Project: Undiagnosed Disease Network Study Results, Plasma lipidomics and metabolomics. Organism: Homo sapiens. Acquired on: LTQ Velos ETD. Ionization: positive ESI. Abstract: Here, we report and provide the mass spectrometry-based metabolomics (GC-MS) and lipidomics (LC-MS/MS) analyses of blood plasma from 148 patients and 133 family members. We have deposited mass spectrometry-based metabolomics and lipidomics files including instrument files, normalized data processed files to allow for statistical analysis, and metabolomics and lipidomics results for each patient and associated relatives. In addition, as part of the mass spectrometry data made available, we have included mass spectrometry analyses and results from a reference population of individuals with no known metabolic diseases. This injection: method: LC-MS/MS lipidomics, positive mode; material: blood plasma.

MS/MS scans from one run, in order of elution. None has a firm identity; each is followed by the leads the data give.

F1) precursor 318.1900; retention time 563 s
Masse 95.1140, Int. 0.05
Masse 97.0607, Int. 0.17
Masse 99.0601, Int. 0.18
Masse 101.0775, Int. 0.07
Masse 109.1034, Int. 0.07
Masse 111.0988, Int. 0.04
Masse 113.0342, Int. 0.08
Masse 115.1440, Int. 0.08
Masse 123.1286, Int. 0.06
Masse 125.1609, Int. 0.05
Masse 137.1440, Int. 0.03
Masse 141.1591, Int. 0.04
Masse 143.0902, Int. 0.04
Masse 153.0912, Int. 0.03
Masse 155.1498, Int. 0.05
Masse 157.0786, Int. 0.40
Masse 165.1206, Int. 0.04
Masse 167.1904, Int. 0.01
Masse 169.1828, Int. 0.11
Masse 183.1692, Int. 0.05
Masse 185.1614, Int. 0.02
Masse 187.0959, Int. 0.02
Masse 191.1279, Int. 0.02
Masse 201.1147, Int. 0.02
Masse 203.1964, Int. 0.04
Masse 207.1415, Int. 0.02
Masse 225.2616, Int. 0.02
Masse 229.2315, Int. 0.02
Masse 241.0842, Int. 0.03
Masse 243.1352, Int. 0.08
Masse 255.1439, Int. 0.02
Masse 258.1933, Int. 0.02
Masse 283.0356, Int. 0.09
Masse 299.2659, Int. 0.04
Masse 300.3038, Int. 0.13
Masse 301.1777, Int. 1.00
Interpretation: Ion formula C15H28NO6+; adduct and structure open. A better scan would help confirm this. Much of the strong signal is not assigned to this ion.

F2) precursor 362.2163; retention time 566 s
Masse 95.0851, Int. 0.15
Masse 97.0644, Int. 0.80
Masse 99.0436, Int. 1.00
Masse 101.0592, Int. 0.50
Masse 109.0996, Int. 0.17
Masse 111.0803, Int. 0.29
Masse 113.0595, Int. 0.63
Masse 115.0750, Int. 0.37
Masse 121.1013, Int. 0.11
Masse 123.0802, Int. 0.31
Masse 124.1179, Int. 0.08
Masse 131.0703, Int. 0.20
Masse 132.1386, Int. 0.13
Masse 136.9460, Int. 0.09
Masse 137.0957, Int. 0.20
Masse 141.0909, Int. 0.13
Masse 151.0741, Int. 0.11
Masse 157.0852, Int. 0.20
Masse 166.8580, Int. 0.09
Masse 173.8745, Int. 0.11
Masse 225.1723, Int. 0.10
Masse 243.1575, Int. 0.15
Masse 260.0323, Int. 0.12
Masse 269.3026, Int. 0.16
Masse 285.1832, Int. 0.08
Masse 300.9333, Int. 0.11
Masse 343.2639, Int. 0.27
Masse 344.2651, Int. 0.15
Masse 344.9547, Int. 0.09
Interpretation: Likely formula C17H28O7 ([M+NH4]+, ion C17H32NO7+).
Peak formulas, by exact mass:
  95.0851 C7H11+
  97.0644 C6H9O+
  99.0436 C5H7O2+
  101.0592 C5H9O2+
  111.0803 C7H11O+
  113.0595 C6H9O2+
  115.0750 C6H11O2+
  121.1013 C9H13+
  123.0802 C8H11O+
  131.0703 C6H11O3+
  137.0957 C9H13O+
  141.0909 C8H13O2+
  151.0741 C9H11O2+
  157.0852 C8H13O3+

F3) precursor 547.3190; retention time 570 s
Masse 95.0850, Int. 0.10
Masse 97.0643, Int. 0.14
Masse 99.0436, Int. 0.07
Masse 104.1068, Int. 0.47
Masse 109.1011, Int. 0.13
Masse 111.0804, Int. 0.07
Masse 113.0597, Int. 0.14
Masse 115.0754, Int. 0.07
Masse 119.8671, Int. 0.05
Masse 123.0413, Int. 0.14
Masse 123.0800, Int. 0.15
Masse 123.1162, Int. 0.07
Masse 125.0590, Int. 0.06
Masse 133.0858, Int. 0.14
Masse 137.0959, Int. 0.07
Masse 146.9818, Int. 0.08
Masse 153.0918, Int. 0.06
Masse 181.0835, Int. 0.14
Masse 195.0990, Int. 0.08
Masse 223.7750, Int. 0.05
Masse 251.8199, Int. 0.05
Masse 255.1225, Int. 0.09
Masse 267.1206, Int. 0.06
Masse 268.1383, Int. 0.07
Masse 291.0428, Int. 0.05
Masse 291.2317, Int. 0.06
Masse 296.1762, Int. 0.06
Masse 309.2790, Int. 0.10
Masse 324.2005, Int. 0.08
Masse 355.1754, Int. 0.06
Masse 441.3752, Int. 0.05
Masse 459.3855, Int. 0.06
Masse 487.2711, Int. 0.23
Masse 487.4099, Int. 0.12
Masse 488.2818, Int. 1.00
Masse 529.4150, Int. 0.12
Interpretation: By mass alone: 137.0959 C9H13O+, 133.0858 C6H13O3+, 123.1162 C9H15+, 123.0800 C8H11O+, 115.0754 C6H11O2+, 113.0597 C6H9O2+, 111.0804 C7H11O+, 109.1011 C8H13+, 104.1068 C5H14NO+, 99.0436 C5H7O2+, 97.0643 C6H9O+, 95.0850 C7H11+. Commonly read as 104.1068 (choline), though other structures fit. No confident formula. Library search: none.

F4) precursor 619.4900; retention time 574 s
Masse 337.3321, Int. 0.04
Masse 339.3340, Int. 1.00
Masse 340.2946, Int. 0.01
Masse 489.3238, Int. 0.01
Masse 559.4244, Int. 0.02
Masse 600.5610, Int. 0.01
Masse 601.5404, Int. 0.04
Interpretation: Tentative composition C36H68NaO6+. A better scan would help confirm this.

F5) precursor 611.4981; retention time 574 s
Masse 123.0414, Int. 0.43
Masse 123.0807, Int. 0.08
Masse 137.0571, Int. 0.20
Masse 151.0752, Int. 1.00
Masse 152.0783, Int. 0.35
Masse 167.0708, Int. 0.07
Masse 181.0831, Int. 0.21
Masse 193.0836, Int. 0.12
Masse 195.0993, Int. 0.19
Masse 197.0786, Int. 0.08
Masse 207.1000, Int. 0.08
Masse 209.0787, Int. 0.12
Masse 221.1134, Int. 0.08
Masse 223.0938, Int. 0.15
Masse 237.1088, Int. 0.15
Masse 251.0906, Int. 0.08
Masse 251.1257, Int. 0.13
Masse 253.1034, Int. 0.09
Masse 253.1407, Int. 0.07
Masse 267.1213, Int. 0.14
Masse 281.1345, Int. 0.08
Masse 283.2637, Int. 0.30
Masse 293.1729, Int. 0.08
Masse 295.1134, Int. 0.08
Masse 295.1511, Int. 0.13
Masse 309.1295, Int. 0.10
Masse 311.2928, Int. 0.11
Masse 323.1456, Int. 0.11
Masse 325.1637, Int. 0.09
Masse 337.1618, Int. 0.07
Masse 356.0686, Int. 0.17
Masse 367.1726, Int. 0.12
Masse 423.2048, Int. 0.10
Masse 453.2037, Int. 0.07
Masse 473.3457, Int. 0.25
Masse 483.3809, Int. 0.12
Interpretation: By mass alone: 151.0752 C9H11O2+, 123.0807 C8H11O+. No confident formula. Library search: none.

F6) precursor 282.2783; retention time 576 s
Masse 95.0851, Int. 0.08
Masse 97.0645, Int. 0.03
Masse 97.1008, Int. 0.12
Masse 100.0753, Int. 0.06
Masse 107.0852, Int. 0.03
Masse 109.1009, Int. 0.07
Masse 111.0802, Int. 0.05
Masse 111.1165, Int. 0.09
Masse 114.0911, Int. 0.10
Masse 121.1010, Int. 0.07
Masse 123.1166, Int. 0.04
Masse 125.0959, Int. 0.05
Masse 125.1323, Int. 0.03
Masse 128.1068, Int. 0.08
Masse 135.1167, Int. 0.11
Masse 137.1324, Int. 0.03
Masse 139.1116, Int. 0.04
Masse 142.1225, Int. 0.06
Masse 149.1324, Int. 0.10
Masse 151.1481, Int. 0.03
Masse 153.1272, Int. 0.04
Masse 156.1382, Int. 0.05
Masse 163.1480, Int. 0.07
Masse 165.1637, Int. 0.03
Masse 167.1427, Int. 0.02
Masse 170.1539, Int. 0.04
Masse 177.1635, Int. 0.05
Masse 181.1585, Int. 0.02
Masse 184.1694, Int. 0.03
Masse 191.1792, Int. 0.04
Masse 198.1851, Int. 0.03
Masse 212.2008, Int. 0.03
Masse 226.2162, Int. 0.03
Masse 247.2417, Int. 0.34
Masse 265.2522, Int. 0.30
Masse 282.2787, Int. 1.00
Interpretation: Tentatively the lipid FA 18:1 amide (C18H35NO, [M+H]+).
Peak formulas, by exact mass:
  95.0851 C7H11+ (loss of C11H25NO)
  97.0645 C6H9O+ (loss of C12H27N)
  97.1008 C7H13+ (loss of C11H23NO)
  100.0753 C5H10NO+ (loss of C13H26)
  107.0852 C8H11+ (loss of C10H25NO)
  109.1009 C8H13+ (loss of C10H23NO)
  111.0802 C7H11O+ (loss of C11H25N)
  111.1165 C8H15+ (loss of C10H21NO)
  114.0911 C6H12NO+ (loss of C12H24)
  121.1010 C9H13+ (loss of C9H23NO)
  123.1166 C9H15+ (loss of C9H21NO)
  125.0959 C8H13O+ (loss of C10H23N)
  125.1323 C9H17+ (loss of C9H19NO)
  128.1068 C7H14NO+ (loss of C11H22)
  135.1167 C10H15+ (loss of C8H21NO)
  137.1324 C10H17+ (loss of C8H19NO)
  139.1116 C9H15O+ (loss of C9H21N)
  142.1225 C8H16NO+ (loss of C10H20)
  149.1324 C11H17+ (loss of C7H19NO)
  151.1481 C11H19+ (loss of C7H17NO)
  153.1272 C10H17O+ (loss of C8H19N)
  156.1382 C9H18NO+ (loss of C9H18)
  165.1637 C12H21+ (loss of C6H15NO)
  167.1427 C11H19O+ (loss of C7H17N)
  170.1539 C10H20NO+ (loss of C8H16)
  181.1585 C12H21O+ (loss of C6H15N)
  184.1694 C11H22NO+ (loss of C7H14)
  198.1851 C12H24NO+ (loss of C6H12)
  212.2008 C13H26NO+ (loss of C5H10)
  226.2162 C14H28NO+ (loss of C4H8)
  247.2417 C18H31+ (loss of H2O + NH3)
  265.2522 C18H33O+ (loss of NH3)
  282.2787 precursor

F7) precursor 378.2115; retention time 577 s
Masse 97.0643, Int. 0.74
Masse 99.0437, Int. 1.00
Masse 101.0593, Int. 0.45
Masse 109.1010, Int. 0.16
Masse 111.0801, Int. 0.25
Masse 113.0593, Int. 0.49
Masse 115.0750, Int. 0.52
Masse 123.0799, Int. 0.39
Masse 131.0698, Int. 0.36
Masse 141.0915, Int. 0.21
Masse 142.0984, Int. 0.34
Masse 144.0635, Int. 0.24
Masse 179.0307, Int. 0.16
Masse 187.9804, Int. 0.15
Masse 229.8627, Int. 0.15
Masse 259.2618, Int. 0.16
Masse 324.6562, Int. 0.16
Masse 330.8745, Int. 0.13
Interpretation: Tentative composition C17H32NO8+. A better scan would help confirm this.
Peak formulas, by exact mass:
  97.0643 C6H9O+
  99.0437 C5H7O2+
  101.0593 C5H9O2+
  109.1010 C8H13+
  111.0801 C7H11O+
  113.0593 C6H9O2+
  115.0750 C6H11O2+
  123.0799 C8H11O+
  131.0698 C6H11O3+
  141.0915 C8H13O2+

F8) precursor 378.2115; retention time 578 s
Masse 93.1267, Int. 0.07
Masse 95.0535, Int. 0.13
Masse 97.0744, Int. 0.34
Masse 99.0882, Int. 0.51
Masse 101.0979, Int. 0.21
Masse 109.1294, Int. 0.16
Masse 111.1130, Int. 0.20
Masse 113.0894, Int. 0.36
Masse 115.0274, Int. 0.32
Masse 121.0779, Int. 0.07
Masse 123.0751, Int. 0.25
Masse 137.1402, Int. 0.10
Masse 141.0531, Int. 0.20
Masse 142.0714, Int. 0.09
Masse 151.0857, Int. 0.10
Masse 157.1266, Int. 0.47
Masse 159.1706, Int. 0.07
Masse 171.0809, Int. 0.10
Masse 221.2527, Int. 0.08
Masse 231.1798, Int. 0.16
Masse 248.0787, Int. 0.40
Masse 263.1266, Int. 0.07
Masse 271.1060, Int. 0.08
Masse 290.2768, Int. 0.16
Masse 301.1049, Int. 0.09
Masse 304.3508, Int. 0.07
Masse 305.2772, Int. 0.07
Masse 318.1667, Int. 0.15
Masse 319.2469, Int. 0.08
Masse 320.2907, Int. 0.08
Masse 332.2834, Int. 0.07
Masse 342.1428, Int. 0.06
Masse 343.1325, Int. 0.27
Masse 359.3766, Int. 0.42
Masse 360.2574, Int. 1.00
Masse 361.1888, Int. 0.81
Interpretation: Tentative composition C17H32NO8+. A better scan would help confirm this.
